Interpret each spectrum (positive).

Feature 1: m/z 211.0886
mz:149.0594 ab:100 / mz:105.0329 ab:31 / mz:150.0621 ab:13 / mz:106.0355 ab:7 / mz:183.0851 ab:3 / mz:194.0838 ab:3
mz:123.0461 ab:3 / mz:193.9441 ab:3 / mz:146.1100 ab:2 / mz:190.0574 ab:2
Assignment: Ranked ion formulas (unconfirmed): C11H16O2P+ (57% of fragment height). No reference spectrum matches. Eluted at 198 s.

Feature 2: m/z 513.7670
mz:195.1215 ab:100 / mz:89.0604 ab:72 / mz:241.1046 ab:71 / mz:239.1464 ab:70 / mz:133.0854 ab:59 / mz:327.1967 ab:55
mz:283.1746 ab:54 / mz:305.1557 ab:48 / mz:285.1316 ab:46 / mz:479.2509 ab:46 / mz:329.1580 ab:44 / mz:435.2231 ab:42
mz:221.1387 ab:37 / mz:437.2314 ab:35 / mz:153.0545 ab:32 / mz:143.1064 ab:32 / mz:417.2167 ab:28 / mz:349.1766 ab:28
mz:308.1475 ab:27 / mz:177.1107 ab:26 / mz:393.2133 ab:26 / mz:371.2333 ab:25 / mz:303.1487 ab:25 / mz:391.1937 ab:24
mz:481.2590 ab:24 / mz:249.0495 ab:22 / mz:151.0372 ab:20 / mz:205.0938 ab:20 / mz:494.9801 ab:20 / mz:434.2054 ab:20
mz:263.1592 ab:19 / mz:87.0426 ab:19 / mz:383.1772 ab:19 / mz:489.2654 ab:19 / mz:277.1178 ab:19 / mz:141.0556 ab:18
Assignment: Fragments with one fitting formula: 89.0604 C4H9O2+, 87.0426 C4H7O2+. Often a marker: 89.0604 (polyethylene glycol unit); isomers are possible. No formula scored well. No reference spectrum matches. Eluted at 196 s.

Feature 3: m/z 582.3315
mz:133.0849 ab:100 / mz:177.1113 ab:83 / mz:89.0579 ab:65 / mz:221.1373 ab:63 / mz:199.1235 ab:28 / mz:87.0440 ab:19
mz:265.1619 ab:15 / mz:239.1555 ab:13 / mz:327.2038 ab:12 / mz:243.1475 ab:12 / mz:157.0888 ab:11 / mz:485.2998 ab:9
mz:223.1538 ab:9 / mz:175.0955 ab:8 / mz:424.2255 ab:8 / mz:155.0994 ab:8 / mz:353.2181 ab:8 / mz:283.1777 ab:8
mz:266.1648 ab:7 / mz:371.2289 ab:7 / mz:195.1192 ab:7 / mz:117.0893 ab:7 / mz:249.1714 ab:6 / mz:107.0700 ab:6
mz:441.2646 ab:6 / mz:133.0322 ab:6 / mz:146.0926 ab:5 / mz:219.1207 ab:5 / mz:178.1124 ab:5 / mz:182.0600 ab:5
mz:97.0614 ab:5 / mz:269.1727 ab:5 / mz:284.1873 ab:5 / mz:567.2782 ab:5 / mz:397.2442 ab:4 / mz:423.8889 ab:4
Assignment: Fragments with one fitting formula: 107.0700 C4H11O3+, 89.0579 C4H9O2+, 87.0440 C4H7O2+. Often a marker: 89.0579 (polyethylene glycol unit); isomers are possible. No formula scored well. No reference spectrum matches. Eluted at 217 s.

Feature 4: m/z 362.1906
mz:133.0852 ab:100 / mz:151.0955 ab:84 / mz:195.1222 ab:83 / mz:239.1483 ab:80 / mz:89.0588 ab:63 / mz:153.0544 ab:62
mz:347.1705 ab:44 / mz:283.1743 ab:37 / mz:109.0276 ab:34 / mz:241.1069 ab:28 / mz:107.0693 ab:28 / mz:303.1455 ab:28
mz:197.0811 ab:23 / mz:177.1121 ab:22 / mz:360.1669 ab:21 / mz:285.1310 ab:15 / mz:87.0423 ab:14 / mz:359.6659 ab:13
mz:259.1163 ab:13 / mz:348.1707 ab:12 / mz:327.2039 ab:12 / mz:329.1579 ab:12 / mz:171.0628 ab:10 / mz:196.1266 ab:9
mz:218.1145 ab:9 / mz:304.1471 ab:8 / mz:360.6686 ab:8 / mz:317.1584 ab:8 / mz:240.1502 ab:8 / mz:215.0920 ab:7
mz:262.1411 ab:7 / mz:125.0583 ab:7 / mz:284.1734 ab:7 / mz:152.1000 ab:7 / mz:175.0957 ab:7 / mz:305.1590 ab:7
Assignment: Fragments with one fitting formula: 107.0693 C4H11O3+, 89.0588 C4H9O2+, 87.0423 C4H7O2+. Often a marker: 89.0588 (polyethylene glycol unit); isomers are possible. No formula scored well. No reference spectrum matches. Eluted at 171 s.

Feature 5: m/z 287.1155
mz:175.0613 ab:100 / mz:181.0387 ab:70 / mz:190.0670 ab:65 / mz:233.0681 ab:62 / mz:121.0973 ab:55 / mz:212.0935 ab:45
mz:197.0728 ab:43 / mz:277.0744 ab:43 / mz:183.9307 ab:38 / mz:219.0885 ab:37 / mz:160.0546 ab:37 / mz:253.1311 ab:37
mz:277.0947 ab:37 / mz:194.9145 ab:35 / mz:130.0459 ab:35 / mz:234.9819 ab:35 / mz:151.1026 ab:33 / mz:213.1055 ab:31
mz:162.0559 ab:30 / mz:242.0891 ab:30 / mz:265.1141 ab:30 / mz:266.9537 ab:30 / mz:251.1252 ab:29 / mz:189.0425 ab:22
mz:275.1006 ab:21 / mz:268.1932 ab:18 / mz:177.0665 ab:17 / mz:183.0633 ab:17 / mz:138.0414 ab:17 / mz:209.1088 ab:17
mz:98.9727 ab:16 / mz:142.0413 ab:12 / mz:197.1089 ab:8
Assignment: Ranked ion formulas (unconfirmed): C12H20N2O4P+ (55% of fragment height). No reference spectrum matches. Eluted at 140 s.

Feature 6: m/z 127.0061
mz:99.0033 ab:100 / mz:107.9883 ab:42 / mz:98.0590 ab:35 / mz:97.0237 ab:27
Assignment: Tentative composition C2H7O4S+. Much of the strong signal is not assigned to this ion. Eluted at 111 s.

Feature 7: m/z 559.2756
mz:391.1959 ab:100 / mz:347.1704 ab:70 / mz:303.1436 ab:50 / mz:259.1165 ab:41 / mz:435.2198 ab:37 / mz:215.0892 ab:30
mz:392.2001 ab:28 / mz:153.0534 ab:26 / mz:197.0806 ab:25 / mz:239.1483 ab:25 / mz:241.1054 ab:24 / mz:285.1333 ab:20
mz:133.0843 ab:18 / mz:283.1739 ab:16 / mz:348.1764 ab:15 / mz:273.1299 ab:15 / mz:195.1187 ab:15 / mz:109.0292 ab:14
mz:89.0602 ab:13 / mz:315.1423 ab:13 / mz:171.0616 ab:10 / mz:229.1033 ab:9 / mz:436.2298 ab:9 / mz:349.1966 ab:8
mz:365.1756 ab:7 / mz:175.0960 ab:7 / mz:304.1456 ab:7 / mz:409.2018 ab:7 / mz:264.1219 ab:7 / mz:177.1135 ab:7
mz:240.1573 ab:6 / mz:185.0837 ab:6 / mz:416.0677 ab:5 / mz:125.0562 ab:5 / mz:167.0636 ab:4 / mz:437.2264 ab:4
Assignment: Ranked ion formulas (unconfirmed): C27H43O12+ (100% of fragment height); C28H39N4O8+ (100% of fragment height). Assuming C27H43O12+: fragment formulas: 435.2198 C20H35O10+, 409.2018 C25H29O5+, 391.1959 C18H31O9+, 347.1704 C16H27O8+, 315.1423 C15H23O7+, 303.1436 C14H23O7+, 285.1333 C14H21O6+, 283.1739 C12H27O7+, 273.1299 C20H17O+, 259.1165 C12H19O6+, 241.1054 C12H17O5+, 239.1483 C10H23O6+, 229.1033 C18H13+, 215.0892 C10H15O5+, 197.0806 C10H13O4+, 195.1187 C15H15+, 177.1135 C8H17O4+, 175.0960 C8H15O4+, 153.0534 C8H9O3+, 133.0843 C6H13O3+, 109.0292 C6H5O2+, 89.0602 C4H9O2+. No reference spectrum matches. Eluted at 158 s.

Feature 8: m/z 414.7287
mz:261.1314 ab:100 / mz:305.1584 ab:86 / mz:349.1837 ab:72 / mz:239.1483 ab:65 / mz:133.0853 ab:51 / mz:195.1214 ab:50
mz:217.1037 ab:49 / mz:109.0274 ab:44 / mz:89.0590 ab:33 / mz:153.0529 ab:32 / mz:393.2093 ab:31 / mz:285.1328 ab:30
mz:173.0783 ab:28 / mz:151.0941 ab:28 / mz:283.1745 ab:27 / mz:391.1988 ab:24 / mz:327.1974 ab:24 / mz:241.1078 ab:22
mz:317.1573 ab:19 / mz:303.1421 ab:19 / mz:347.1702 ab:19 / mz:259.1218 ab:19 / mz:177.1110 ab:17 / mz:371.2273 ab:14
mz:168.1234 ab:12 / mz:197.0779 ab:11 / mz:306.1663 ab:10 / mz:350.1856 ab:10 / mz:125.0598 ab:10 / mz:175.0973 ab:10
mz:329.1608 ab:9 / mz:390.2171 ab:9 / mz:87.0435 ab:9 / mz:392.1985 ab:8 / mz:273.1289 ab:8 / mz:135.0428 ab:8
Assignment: Fragments with one fitting formula: 89.0590 C4H9O2+, 87.0435 C4H7O2+. Often a marker: 89.0590 (polyethylene glycol unit); isomers are possible. No formula scored well. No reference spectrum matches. Eluted at 180 s.

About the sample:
Species: Homo sapiens
Acquired on: maXis
This injection: method: C18 reverse phase, ESI positive, maXis; extract: ethanol-water 1:1; clinical group: healthy; material: facial skin swab
Data set: Shiseido skin samples
Repository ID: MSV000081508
